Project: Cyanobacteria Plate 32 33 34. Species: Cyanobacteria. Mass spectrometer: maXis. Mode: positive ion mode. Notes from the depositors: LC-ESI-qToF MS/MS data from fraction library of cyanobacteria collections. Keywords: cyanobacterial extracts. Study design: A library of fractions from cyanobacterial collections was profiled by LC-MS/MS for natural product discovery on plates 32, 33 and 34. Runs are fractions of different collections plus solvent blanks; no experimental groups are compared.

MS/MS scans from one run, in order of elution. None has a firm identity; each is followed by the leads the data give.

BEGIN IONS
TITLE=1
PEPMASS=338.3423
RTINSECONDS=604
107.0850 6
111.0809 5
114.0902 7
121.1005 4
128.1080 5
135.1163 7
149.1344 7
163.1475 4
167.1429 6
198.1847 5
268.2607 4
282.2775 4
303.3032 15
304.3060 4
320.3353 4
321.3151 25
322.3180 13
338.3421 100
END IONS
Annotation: C22H44NO+; most likely C22H43NO as [M+H]+. No structure assigned. Class: Fatty Acyls.
Annotated peaks: 338.3421: precursor; 321.3151: C22H41O+ (loss of NH3); 303.3032: C22H39+ (loss of H2O + NH3); 282.2775: C18H36NO+ (loss of C4H8); 198.1847: C12H24NO+; 167.1429: C11H19O+; 163.1475: C12H19+; 135.1163: C10H15+; 128.1080: C7H14NO+; 121.1005: C9H13+; 114.0902: C6H12NO+; 111.0809: C7H11O+; 107.0850: C8H11+

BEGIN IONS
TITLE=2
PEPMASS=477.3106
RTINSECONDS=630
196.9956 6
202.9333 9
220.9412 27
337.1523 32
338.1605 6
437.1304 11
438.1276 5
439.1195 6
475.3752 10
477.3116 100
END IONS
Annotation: The ion is C26H47NaO4P+. This scan alone may not settle the call.

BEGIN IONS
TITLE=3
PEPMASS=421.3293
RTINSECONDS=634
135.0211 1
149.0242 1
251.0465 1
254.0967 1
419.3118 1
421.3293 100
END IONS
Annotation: Best ion formula, uncertain: C24H46NaO4+.

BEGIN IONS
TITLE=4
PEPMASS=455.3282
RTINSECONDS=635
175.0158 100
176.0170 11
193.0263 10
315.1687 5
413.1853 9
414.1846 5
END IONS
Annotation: C26H48O4P+; most likely C26H47O4P as [M+H]+. No structure assigned. Another ion of the same compound would help confirm this.
Annotated peaks: 175.0158: C6H8O4P+

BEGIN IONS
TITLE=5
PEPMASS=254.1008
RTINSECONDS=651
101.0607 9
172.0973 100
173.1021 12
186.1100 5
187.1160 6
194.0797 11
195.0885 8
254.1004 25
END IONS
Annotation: C10H17NNaO5+; most likely C10H17NO5 as [M+Na]+. No structure assigned. Class: Carboxylic acids and derivatives.
Annotated peaks: 254.1004: precursor; 194.0797: C8H13NNaO3+ (loss of C2H4O2); 172.0973: C8H14NO3+ (loss of C2H3NaO2); 101.0607: C5H9O2+
Candidates for C10H17NO5 [M+Na]+, with the chance of each: 2-[acetyl(2-acetyloxyethyl)amino]ethyl acetate, CC(=O)OCCN(CCOC(C)=O)C(C)=O 42%; (2-acetamido-3-acetyloxybutyl) acetate, CC(=O)NC(COC(C)=O)C(C)OC(C)=O 4%; CC(=O)OCC(COC(C)=O)N(C)C(C)=O (in silico) 3%; none of these 51%

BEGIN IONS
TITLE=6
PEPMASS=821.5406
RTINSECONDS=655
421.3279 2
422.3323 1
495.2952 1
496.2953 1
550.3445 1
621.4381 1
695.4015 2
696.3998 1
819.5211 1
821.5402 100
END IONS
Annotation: Best ion formula, uncertain: C46H77O12+. Another ion of the same compound would help confirm this.

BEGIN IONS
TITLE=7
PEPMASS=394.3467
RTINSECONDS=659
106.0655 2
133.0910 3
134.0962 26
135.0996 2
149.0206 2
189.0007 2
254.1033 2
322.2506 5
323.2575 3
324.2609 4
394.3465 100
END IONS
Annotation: Tentatively DODPA, CC(C)(C)CC(C)(C)c1ccc(Nc2ccc(C(C)(C)CC(C)(C)C)cc2)cc1 (C28H43N, [M+H]+). Class: Benzene and substituted derivatives. This scan alone may not settle the call.
Annotated peaks: 394.3465: precursor; 322.2506: C23H32N+ (loss of C5H12); 134.0962: C9H12N+; 106.0655: C7H8N+
Candidates for C28H43N [M+H]+, with the chance of each: DODPA, CC(C)(C)CC(C)(C)c1ccc(Nc2ccc(C(C)(C)CC(C)(C)C)cc2)cc1 55%; CCC(C)CC(C)(C)c1ccc(Nc2ccc(C(C)(C)CC(C)(C)C)cc2)cc1 13%; CC(C)CCC(C)(C)c1ccc(Nc2ccc(C(C)(C)CC(C)(C)C)cc2)cc1 3%; none of these 29%

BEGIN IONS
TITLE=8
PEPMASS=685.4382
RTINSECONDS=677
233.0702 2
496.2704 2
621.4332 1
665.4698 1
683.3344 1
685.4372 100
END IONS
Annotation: Best ion formula, uncertain: C42H63NaO4P+. Another ion of the same compound would help confirm this.

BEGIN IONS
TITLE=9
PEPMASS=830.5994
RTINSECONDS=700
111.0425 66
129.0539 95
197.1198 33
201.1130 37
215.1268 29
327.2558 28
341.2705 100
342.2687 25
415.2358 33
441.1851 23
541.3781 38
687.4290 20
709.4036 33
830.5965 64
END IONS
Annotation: Best ion formula, uncertain: C45H84NO12+.
Annotated peaks: 830.5965: precursor; 687.4290: C36H63O12+; 415.2358: C24H33NO5+•; 327.2558: C22H33NO+•; 215.1268: C11H19O4+; 201.1130: C10H17O4+; 197.1198: C14H15N+•; 129.0539: C6H9O3+
